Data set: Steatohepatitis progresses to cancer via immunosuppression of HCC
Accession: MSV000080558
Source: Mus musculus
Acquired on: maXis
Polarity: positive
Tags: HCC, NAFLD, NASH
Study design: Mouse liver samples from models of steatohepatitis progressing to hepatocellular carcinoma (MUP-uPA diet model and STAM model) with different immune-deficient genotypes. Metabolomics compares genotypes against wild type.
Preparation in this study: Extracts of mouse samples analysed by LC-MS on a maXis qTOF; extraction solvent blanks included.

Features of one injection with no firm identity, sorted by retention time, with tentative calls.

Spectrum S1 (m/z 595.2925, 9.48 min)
433.205   54
447.227   50 = C27H31N2O4+
448.222   75 = C26H30N3O4+
463.248   43
494.257   38
535.271   123 = C33H35N4O3+
536.277   71
592.389   47
593.250   45
595.291   999 = precursor
ID: Ion formula probably C35H39N4O5+. A better scan would help confirm this. Estimated probability 0.81.

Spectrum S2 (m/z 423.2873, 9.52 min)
95.087   89 = C7H11+
98.984   202 = H4O4P+
109.102   111 = C8H13+
127.016   101 = C2H8O4P+
131.087   97 = C10H11+
155.011   554 = C3H8O5P+
183.042   999 = C5H12O5P+
221.227   113 = C16H29+
313.205   76
423.287   181 = precursor
ID: Ion formula probably C21H44O6P+. Estimated probability 0.60.
Structure candidates for C21H43O6P [M+H]+, most likely first: CCCCCCCCCCCCCCCC1OCC(COP(=O)(OC)OC)O1 0.20; none of these 0.80

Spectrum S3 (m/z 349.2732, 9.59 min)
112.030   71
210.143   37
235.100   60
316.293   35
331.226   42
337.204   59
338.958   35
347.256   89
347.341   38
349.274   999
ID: Ion formula probably C22H37O3+. A better scan would help confirm this.

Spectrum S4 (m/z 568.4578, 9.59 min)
123.116   105 = C9H15+
128.071   115 = C6H10NO2+
129.076   48
311.297   278 = C20H39O2+
312.304   55
328.318   47
368.355   710 = C23H46NO2+
369.358   218
566.431   52
568.457   999 = precursor
ID: Ion C33H62NO6+, likely [M+H]+ of C33H61NO6; structure open. Estimated probability 0.79.
Structure candidates for C33H61NO6 [M+H]+, most likely first: CCCCCCCCCCCCCCCCCC(=O)OCCN1C(C)(C)CC(OC(=O)CCC(=O)O)CC1(C)C (in silico) 0.21; none of these 0.79

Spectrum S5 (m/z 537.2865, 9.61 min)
407.221   27
421.241   61 = C28H29N4+
422.247   51
437.271   64 = C29H33N4+
509.292   179 = C32H37N4O2+
510.296   101
521.257   27 = C32H33N4O3+
522.263   36
535.304   76
537.287   999 = precursor
ID: Ion C33H37N4O3+, likely [M+H]+ of C33H36N4O3; structure open. Estimated probability 0.78.

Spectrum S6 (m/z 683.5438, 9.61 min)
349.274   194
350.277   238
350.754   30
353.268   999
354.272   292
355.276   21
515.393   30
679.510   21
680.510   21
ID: Ion formula probably C38H76NaO8+. Estimated probability 0.65.

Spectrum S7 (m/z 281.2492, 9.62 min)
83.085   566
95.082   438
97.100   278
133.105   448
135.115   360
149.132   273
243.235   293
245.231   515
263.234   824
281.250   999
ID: The ion is C18H33O2+. Much of the strong signal is not assigned to this ion.

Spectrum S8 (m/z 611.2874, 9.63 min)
477.227   99
479.245   76
505.260   72
550.248   64
551.259   64 = C34H35N2O5+
552.270   103
561.251   84 = C34H33N4O4+
593.277   143 = C35H37N4O5+
609.273   378
611.288   999 = precursor
ID: Ion formula probably C35H39N4O6+. Estimated probability 0.60.
Structure candidates for C35H38N4O6 [M+H]+, most likely first: CCc1c2[nH]c(c1C)C=C1NC(=C3c4[nH]c(c(C)c4C(=O)C3C(=O)OC)C=c3[nH]c(c(C=O)c3CC)=C2)C(CCC(=O)O)C1C 0.20; C=Cc1c2[nH]c(c1C)C=c1[nH]c(c(CCC(=O)O)c1C)=Cc1[nH]c(c(C)c1CCC(=O)O)C=c1[nH]c(c(C)c1CCC(=O)O)=C2 0.04; none of these 0.76

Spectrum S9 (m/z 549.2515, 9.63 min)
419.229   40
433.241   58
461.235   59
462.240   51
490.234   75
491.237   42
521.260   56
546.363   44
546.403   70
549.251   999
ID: Mass differences fit CO to 521.260.

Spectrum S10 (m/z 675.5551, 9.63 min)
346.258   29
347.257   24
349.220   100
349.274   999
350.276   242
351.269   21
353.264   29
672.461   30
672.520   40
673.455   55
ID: Ion C40H76NaO6+, likely [2M+Na]+ of C20H38O3; structure open. Likely class: Fatty Acyls. This ion alone may not settle the call. Estimated probability 0.84.

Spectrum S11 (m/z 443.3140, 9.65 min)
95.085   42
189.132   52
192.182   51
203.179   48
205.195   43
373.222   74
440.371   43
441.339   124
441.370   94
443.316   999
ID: Ion formula probably C28H43O4+. A better scan would help confirm this.

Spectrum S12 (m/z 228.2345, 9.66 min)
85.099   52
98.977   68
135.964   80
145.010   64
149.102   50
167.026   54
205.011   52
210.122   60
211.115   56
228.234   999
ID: Ion formula probably C14H30NO+. A better scan would help confirm this.

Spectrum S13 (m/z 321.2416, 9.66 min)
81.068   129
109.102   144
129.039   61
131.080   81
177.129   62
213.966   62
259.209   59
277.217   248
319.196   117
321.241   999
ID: Ion formula probably C20H33O3+. A better scan would help confirm this.

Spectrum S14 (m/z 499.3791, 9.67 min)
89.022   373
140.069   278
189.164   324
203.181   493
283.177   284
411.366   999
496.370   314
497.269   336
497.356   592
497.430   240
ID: Ion formula probably C32H51O4+.

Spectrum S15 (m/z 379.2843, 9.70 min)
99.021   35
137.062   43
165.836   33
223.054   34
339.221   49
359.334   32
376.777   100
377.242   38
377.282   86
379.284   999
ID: The ion is C21H40NaO4+. This ion alone may not settle the call.

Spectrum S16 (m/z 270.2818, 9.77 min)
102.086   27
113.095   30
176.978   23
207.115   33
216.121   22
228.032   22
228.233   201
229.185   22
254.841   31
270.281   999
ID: Ion formula probably C17H36NO+.

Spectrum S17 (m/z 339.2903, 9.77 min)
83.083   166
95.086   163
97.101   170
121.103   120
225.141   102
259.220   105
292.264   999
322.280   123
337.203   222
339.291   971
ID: The ion is C21H39O3+. A better scan would help confirm this.

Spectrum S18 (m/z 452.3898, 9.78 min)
133.102   177 = C10H13+
155.013   225
163.147   148 = C12H19+
177.170   146
183.045   203
191.182   224
215.179   155 = C16H23+
239.148   187
411.366   999 = C29H47O+
412.370   335
ID: Ion formula probably C31H50NO+. This ion alone may not settle the call. Estimated probability 0.86.

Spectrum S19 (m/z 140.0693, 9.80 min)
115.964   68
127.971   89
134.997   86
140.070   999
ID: Ion formula probably C5H11NNaO2+. This ion alone may not settle the call.

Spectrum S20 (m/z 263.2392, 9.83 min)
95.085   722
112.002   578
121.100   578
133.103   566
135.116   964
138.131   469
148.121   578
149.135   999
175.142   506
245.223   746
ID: No confident match or formula.

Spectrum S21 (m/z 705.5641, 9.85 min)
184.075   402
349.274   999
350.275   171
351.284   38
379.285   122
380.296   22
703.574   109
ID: Candidate ion formulas, none certain: C38H77N2O9+ (85% of fragment height).

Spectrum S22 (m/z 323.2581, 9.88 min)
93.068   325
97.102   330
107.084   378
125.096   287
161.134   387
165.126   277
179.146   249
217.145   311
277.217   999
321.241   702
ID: The ion is C20H35O3+. Much of the strong signal is not assigned to this ion.

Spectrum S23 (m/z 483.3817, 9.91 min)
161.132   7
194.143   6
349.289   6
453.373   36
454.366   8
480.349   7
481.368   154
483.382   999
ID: Ion formula probably C30H52NaO3+. A better scan would help confirm this.

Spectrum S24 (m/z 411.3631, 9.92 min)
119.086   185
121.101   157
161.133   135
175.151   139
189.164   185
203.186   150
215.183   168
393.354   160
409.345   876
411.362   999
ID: Ion formula probably C29H47O+.

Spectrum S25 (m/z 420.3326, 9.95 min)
99.118   27
123.046   46
127.112   21
171.139   999 = C10H19O2+
172.145   113
401.349   48
ID: Ion formula probably C22H46NO6+. A better scan would help confirm this. Estimated probability 0.81.

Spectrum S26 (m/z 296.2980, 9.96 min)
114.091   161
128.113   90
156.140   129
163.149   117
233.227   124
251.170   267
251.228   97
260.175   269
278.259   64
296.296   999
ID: Ion formula probably C19H38NO+. A better scan would help confirm this.

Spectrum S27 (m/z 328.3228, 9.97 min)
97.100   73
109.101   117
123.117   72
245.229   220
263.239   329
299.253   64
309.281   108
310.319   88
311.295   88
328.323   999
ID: The ion is C20H42NO2+. A better scan would help confirm this.

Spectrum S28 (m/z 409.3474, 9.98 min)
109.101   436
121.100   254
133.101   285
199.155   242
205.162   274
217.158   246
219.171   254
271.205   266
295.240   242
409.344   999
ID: Ion formula probably C29H45O+.

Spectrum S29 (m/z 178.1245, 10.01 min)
116.972   82
119.048   326 = C8H7O+
121.102   126 = C9H13+
178.124   999 = precursor
ID: The ion is C11H16NO+. A better scan would help confirm this. Estimated probability 0.92.

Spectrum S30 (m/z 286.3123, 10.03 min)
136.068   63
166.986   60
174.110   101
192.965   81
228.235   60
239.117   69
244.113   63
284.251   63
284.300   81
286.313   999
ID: Ion formula probably C18H40NO+. A better scan would help confirm this.

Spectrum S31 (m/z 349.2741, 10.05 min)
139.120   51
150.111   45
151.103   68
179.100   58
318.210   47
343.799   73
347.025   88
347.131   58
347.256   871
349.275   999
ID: Ion formula probably C22H37O3+. A better scan would help confirm this.

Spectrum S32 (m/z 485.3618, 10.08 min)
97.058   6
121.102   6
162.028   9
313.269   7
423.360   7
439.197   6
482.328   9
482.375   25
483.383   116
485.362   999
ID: Ion formula probably C29H50NaO4+. This ion alone may not settle the call.

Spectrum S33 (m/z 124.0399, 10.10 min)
80.050   25 = C5H6N+
118.964   24
124.039   999 = precursor
ID: Likely nicotinic acid, O=C(O)c1cccnc1 (C6H5NO2, [M+H]+). Likely class: Pyridines and derivatives. A better scan would help confirm this. Estimated probability 0.83.
Structure candidates for C6H5NO2 [M+H]+, most likely first: nicotinic acid, O=C(O)c1cccnc1 0.83; none of these 0.17

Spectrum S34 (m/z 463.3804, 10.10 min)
83.086   50 = C6H11+
149.097   112 = C10H13O+
165.093   356 = C10H13O2+
166.094   52
177.092   83 = C11H13O2+
203.108   58 = C13H15O2+
205.126   90
427.358   999 = C29H47O2+
428.360   256
461.325   59
ID: Tentatively Cc1c(C)c2c(c(C)c1O)CCC(C)(CCCC(C)CCCC(C)(O)CCCC(C)(C)O)O2 or a related isomer (C29H50O4, [M+H]+). Likely class: Prenol lipids. Estimated probability 0.51.
Structure candidates for C29H50O4 [M+H]+, most likely first: Cc1c(C)c2c(c(C)c1O)CCC(C)(CCCC(C)CCCC(C)(O)CCCC(C)(C)O)O2 0.37; CC1=C(C)C(=O)C(CCC(C)(O)CCCC(C)CCCC(C)CCCC(C)(C)O)=C(C)C1=O 0.10; Cc1c(C)c2c(c(C)c1O)CCC(C)(CCCC(C)CC(O)CC(C)CCCC(C)(C)O)O2 0.09; Cc1c(C)c2c(c(C)c1O)CC(O)C(C)(CCCC(C)CCCC(C)CCCC(C)CO)O2 (in silico) 0.04; none of these 0.40
